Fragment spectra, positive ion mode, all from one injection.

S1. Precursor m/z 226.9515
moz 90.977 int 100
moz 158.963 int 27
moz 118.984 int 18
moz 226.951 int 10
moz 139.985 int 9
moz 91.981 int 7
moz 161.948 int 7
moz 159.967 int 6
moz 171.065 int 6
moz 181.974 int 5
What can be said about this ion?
Reads as salt cluster ion (C3H3O6Na4+). This scan alone may not settle the call. Confidence 0.95. RT 535 s.

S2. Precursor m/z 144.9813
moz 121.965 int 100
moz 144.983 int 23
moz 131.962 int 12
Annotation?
Likely inorganic or metal-containing ion. Confidence 0.80. RT 537 s.

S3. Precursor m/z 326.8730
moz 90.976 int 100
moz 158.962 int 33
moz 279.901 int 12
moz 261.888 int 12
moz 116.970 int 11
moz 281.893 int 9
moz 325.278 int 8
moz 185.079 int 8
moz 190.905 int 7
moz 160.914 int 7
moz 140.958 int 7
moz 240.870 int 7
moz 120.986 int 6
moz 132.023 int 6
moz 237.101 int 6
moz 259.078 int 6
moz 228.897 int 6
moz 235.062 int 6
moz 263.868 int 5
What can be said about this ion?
Likely inorganic or metal-containing ion. Confidence 0.80. RT 540 s.

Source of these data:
Organism or sample type: Homo sapiens
MS platform: impact
Clinical group: healthy
Method: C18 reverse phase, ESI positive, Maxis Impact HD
Extract: ethanol-water (9:1)
Material: feces
Time: day 2
Project: Malawi Legume Study
